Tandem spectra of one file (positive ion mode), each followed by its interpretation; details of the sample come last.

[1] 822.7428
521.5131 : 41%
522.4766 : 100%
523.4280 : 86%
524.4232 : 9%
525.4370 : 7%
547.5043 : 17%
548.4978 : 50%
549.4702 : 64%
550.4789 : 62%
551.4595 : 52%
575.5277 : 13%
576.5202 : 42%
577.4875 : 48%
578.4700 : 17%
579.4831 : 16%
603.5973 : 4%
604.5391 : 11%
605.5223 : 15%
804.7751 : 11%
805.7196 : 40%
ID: Tentative composition C51H98NO6+. The selected precursor is its M+2 isotope peak. Eluted at 27.0 min.

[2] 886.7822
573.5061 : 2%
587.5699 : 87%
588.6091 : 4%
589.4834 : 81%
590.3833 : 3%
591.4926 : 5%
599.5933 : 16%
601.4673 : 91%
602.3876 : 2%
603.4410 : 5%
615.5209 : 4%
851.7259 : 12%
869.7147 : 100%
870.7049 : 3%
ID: Tentative composition C56H104NO6+. Much of the strong signal is not assigned to this ion. Eluted at 27.3 min.

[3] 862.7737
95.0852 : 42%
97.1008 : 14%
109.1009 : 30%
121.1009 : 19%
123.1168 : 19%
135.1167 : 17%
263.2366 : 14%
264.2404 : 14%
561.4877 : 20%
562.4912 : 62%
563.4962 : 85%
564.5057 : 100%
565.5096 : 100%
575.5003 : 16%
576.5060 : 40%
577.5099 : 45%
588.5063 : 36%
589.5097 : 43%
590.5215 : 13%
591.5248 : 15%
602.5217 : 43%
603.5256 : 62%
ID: Tentative composition C54H102NO6+. The selected precursor is its M+2 isotope peak. Eluted at 27.3 min.

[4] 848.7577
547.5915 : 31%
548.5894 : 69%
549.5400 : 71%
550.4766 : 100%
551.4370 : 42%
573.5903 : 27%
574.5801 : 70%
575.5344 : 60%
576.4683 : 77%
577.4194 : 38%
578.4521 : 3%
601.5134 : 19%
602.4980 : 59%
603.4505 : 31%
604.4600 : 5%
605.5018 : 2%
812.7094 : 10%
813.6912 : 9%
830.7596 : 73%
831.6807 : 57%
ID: Tentative composition C53H100NO6+. The selected precursor is its M+2 isotope peak. Eluted at 27.0 min.

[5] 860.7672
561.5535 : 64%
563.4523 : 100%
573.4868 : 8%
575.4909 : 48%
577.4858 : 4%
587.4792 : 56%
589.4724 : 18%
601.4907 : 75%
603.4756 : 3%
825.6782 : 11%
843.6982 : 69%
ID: Tentative composition C54H102NO6+. Much of the strong signal is not assigned to this ion. Eluted at 27.3 min.

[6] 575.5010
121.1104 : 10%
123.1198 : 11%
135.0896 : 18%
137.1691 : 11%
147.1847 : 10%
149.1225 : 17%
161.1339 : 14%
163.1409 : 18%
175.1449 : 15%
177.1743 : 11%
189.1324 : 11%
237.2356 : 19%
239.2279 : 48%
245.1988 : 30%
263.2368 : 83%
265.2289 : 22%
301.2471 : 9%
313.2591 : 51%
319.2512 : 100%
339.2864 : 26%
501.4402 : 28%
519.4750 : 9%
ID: Tentative composition C37H67O4+. Much of the strong signal is not assigned to this ion. Eluted at 27.2 min.

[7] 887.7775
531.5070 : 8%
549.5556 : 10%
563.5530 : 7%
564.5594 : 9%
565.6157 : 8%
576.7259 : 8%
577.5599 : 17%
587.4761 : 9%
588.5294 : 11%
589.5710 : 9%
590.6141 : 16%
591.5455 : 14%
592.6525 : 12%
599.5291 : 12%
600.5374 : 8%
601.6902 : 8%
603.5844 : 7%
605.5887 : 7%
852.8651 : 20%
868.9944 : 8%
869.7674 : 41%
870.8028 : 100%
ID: Tentative composition C55H103N2O6+. Another ion of the same compound would help confirm this. Eluted at 27.1 min.

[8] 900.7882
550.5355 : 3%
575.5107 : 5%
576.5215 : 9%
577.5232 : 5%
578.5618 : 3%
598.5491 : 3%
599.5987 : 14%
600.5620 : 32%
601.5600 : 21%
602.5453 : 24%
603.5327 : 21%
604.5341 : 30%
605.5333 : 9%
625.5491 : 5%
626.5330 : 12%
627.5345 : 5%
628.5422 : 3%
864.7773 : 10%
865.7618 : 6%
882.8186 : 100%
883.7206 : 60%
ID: Tentative composition C57H104NO6+. The selected precursor is its M+2 isotope peak. Eluted at 27.3 min.

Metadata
Organism or sample type: Homo sapiens
Method: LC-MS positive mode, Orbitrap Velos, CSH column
Material: plasma
Extract: modified Folch chloroform/methanol
Study: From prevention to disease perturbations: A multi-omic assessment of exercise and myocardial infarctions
